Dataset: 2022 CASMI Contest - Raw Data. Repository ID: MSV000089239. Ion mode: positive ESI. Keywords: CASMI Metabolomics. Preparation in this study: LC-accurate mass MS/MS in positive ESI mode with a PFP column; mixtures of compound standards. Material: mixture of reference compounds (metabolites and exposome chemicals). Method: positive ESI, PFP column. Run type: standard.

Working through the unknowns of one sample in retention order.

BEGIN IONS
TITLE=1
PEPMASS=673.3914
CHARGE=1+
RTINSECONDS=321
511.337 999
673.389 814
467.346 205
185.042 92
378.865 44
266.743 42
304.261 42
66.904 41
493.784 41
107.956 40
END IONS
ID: Ion C36H58NaO10+, likely [M+Na]+ of C36H58O10; structure open.

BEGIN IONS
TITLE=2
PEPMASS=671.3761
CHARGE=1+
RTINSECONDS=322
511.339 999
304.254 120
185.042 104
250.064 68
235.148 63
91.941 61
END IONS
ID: Best ion formula, uncertain: C36H56NaO10+.
Assigned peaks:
- 511.339 = C30H48NaO5+ (C6H8O5 lost)
- 235.148 = C18H19+
- 185.042 = C6H10NaO5+

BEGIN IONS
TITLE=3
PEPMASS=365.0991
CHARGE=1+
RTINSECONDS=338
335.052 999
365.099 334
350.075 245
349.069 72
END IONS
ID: Tentatively 6-Demethoxytangeretin, COc1ccc(-c2cc(=O)c3c(OC)cc(OC)c(OC)c3o2)cc1 or a related isomer (C19H18O6, [M+Na]+).
Assigned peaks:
- 365.099 = precursor
- 350.075 = C18H15NaO6+•
- 349.069 = C18H14NaO6+ (CH4 lost)
- 335.052 = C17H12NaO6+ (C2H6 lost)
Ranked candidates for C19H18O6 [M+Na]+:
- Scutellarein tetramethyl ether, COc1ccc(-c2cc(=O)c3c(OC)c(OC)c(OC)cc3o2)cc1, p=0.30
- 6-Demethoxytangeretin, COc1ccc(-c2cc(=O)c3c(OC)cc(OC)c(OC)c3o2)cc1, p=0.07
- something else, p=0.63

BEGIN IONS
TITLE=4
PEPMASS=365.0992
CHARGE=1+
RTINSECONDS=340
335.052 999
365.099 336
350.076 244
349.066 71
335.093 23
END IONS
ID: Tentatively 6-Demethoxytangeretin, COc1ccc(-c2cc(=O)c3c(OC)cc(OC)c(OC)c3o2)cc1 or a related isomer (C19H18O6, [M+Na]+).
Assigned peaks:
- 365.099 = precursor
- 350.076 = C18H15NaO6+•
- 335.052 = C17H12NaO6+ (C2H6 lost)
Ranked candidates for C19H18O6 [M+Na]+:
- Scutellarein tetramethyl ether, COc1ccc(-c2cc(=O)c3c(OC)c(OC)c(OC)cc3o2)cc1, p=0.30
- 6-Demethoxytangeretin, COc1ccc(-c2cc(=O)c3c(OC)cc(OC)c(OC)c3o2)cc1, p=0.07
- something else, p=0.63

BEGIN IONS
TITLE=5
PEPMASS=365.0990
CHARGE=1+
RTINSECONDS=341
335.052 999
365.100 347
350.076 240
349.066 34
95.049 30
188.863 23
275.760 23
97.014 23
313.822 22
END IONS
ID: Tentatively 6-Demethoxytangeretin, COc1ccc(-c2cc(=O)c3c(OC)cc(OC)c(OC)c3o2)cc1 or a related isomer (C19H18O6, [M+Na]+). Likely class: Flavonoids.
Assigned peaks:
- 365.100 = precursor
- 350.076 = C18H15NaO6+•
- 335.052 = C17H12NaO6+ (C2H6 lost)
Ranked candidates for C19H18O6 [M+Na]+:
- Scutellarein tetramethyl ether, COc1ccc(-c2cc(=O)c3c(OC)c(OC)c(OC)cc3o2)cc1, p=0.30
- 6-Demethoxytangeretin, COc1ccc(-c2cc(=O)c3c(OC)cc(OC)c(OC)c3o2)cc1, p=0.07
- something else, p=0.63

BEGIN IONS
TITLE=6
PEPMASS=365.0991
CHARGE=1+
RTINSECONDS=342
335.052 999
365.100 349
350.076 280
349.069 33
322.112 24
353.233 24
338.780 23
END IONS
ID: Tentatively 6-Demethoxytangeretin, COc1ccc(-c2cc(=O)c3c(OC)cc(OC)c(OC)c3o2)cc1 or a related isomer (C19H18O6, [M+Na]+). Likely class: Flavonoids.
Assigned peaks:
- 365.100 = precursor
- 350.076 = C18H15NaO6+•
- 335.052 = C17H12NaO6+ (C2H6 lost)
Ranked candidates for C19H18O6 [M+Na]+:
- Scutellarein tetramethyl ether, COc1ccc(-c2cc(=O)c3c(OC)c(OC)c(OC)cc3o2)cc1, p=0.30
- 6-Demethoxytangeretin, COc1ccc(-c2cc(=O)c3c(OC)cc(OC)c(OC)c3o2)cc1, p=0.07
- something else, p=0.63

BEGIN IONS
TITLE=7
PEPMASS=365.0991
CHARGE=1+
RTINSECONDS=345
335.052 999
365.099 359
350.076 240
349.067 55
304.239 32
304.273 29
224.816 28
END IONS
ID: Tentatively 6-Demethoxytangeretin, COc1ccc(-c2cc(=O)c3c(OC)cc(OC)c(OC)c3o2)cc1 or a related isomer (C19H18O6, [M+Na]+).
Assigned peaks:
- 365.099 = precursor
- 350.076 = C18H15NaO6+•
- 349.067 = C18H14NaO6+ (CH4 lost)
- 335.052 = C17H12NaO6+ (C2H6 lost)
Ranked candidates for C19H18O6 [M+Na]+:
- Scutellarein tetramethyl ether, COc1ccc(-c2cc(=O)c3c(OC)c(OC)c(OC)cc3o2)cc1, p=0.30
- 6-Demethoxytangeretin, COc1ccc(-c2cc(=O)c3c(OC)cc(OC)c(OC)c3o2)cc1, p=0.07
- something else, p=0.63

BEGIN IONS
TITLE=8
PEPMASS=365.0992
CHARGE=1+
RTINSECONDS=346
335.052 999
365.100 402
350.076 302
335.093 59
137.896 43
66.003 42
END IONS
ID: Ion C19H18NaO6+, likely [M+Na]+ of C19H18O6; structure open.
Assigned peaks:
- 365.100 = precursor
- 350.076 = C18H15NaO6+•
- 335.052 = C17H12NaO6+ (C2H6 lost)
Ranked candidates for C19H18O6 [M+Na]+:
- Scutellarein tetramethyl ether, COc1ccc(-c2cc(=O)c3c(OC)c(OC)c(OC)cc3o2)cc1, p=0.30
- 6-Demethoxytangeretin, COc1ccc(-c2cc(=O)c3c(OC)cc(OC)c(OC)c3o2)cc1, p=0.06
- 5-methoxy-2-(2,3,4-trimethoxyphenyl)chromen-4-one, COc1ccc(-c2cc(=O)c3c(OC)cccc3o2)c(OC)c1OC, p=0.05
- COc1cc(O)c2c(=O)c(OC)c(-c3ccc(C)c(OC)c3)oc2c1, p=0.04
- something else, p=0.55

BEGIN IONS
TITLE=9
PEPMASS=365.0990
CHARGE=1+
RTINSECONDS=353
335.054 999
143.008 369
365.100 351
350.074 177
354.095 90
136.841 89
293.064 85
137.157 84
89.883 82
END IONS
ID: The ion is C19H18NaO6+. A better scan would help confirm this.

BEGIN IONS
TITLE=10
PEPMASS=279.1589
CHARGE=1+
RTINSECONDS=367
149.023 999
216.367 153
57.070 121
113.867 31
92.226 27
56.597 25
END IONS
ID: Tentatively Dibutyl phthalate, CCCCOC(=O)c1ccccc1C(=O)OCCCC or a related isomer (C16H22O4, [M+H]+).
Assigned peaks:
- 149.023 = C8H5O3+ (C8H18O lost)
- 57.070 = C4H9+
Ranked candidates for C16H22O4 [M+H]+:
- Dibutyl phthalate, CCCCOC(=O)c1ccccc1C(=O)OCCCC, p=0.41
- Diisobutyl phthalate, CC(C)COC(=O)c1ccccc1C(=O)OCC(C)C, p=0.12
- MEHP, CCCCC(CC)COC(=O)c1ccccc1C(=O)O, p=0.06
- Octyl hydrogen phthalate, CCCCCCCCOC(=O)c1ccccc1C(=O)O, p=0.05
- something else, p=0.36
